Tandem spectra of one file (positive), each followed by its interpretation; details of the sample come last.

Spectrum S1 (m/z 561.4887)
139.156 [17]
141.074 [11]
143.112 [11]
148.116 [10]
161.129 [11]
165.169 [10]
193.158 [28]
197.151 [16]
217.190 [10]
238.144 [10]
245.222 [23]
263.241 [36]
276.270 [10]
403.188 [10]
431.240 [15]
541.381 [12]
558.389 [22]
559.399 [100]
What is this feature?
Tentative composition C36H65O4+. Some main peaks are unassigned, so the spectrum may be mixed. Observed at 316 s.

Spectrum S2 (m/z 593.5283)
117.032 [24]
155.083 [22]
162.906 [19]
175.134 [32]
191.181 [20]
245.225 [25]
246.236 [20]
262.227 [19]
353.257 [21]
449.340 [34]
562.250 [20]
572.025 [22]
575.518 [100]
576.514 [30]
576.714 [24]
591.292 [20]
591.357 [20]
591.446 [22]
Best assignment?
Losses from the precursor: H2O to 575.518. Observed at 314 s.

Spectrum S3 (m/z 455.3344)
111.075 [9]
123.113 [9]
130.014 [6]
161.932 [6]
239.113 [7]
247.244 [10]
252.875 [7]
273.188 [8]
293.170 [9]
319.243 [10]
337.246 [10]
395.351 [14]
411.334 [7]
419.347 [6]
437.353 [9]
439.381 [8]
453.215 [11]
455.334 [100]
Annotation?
The ion is C24H48NaO6+. Another ion of the same compound would help confirm this. Observed at 321 s.

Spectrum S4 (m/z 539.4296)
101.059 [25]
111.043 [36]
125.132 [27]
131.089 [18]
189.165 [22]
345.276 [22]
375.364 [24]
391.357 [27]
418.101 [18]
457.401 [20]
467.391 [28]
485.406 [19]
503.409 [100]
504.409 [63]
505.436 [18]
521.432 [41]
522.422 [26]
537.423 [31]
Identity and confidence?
Tentative composition C32H59O6+. A better scan would help confirm this. Observed at 324 s.

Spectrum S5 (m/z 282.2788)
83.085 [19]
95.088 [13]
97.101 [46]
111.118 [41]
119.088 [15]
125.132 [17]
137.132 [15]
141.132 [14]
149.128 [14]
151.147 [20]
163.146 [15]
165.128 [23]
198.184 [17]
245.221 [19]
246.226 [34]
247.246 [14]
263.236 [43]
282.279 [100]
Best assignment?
Tentative composition C18H36NO+. Observed at 314 s.

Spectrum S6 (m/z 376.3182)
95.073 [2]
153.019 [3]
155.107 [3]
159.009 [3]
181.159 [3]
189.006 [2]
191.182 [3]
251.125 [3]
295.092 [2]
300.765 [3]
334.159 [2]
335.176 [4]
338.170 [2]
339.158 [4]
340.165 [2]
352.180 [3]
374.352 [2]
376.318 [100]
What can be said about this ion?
Tentative composition C24H42NO2+. A better scan would help confirm this. Observed at 317 s.

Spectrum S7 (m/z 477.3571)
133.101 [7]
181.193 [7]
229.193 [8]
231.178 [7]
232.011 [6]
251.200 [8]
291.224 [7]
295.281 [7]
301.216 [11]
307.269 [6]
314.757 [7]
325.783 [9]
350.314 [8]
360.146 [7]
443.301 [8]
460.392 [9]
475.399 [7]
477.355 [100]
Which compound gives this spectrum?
Tentative composition C27H50NaO5+. Another ion of the same compound would help confirm this. Observed at 319 s.

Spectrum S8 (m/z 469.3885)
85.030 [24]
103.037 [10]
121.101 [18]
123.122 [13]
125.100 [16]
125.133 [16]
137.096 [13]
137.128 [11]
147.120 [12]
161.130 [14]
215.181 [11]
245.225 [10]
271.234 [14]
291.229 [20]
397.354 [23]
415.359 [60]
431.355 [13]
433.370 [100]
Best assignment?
Tentative composition C28H53O5+. Observed at 324 s.
Peak assignments: m/z 103.037 C4H7O3+ | m/z 121.101 C9H13+ | m/z 125.133 C9H17+ | m/z 137.096 C9H13O+ | m/z 161.130 C12H17+ | m/z 245.225 C18H29+ | m/z 415.359 C28H47O2+ | m/z 433.370 C28H49O3+

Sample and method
Sample origin: Homo sapiens
MS platform: maXis
Study: DrugMetabolism
Accession: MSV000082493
